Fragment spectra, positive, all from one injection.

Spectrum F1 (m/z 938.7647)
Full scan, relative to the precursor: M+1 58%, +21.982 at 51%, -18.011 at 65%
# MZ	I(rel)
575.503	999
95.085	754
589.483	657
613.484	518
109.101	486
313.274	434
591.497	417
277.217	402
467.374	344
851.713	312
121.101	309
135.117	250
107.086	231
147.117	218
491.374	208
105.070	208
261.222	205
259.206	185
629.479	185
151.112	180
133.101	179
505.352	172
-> Tentative composition C55H104NO10+. This ion alone may not settle the call. Retention 458 s. Energy setting: 35.
Peak formulas, by exact mass: m/z 95.085 C7H11+ | m/z 105.070 C8H9+ | m/z 107.086 C8H11+ | m/z 109.101 C8H13+ | m/z 147.117 C11H15+ | m/z 151.112 C10H15O+ | m/z 259.206 C18H27O+ | m/z 261.222 C18H29O+ | m/z 277.217 C18H29O2+ | m/z 313.274 C19H37O3+ | m/z 467.374 C28H51O5+ | m/z 491.374 C30H51O5+ | m/z 505.352 C30H49O6+ | m/z 575.503 C37H67O4+ | m/z 589.483 C37H65O5+ | m/z 591.497 C37H67O5+

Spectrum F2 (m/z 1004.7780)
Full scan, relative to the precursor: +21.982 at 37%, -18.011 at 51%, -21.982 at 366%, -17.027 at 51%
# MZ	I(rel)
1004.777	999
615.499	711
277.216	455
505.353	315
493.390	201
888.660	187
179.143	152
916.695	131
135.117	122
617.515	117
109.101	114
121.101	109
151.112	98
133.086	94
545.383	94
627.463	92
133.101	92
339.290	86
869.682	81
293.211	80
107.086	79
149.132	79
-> Fragments with one fitting formula: 151.112 C10H15O+, 149.132 C11H17+, 109.101 C8H13+, 107.086 C8H11+. No confident formula. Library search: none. Retention 458 s. Energy setting: 35.

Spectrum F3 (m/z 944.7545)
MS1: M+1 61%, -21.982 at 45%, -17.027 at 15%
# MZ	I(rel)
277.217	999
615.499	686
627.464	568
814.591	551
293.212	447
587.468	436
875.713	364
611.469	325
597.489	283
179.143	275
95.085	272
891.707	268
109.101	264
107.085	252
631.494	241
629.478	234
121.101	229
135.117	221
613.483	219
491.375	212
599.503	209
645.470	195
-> Ion C57H102NO9+, likely [M+NH4]+ of C57H98O9; structure open. Retention 458 s. Energy setting: 35.
Peak formulas, by exact mass: m/z 95.085 C7H11+ | m/z 107.085 C8H11+ | m/z 109.101 C8H13+ | m/z 179.143 C12H19O+ | m/z 277.217 C18H29O2+ | m/z 293.212 C18H29O3+ | m/z 491.375 C30H51O5+ | m/z 587.468 C37H63O5+ | m/z 597.489 C39H65O4+ | m/z 599.503 C39H67O4+ | m/z 611.469 C39H63O5+ | m/z 613.483 C39H65O5+ | m/z 615.499 C39H67O5+ | m/z 627.464 C39H63O6+ | m/z 629.478 C39H65O6+ | m/z 631.494 C39H67O6+ | m/z 645.470 C39H65O7+ | m/z 891.707 C57H95O7+ loss of 2 H2O + NH3

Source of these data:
Organism or sample type: Homo sapiens
Mass spectrometer: Obitrap ID-X Tribrid
Study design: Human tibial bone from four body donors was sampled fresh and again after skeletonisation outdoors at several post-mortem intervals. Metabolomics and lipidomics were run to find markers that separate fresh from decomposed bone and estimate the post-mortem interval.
Decomposition stage: Fresh
Clinical group: deceased body donor
Method: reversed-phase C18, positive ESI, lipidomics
Material: tibial bone
Time: 2-10 days (fresh, pre-placement)
Data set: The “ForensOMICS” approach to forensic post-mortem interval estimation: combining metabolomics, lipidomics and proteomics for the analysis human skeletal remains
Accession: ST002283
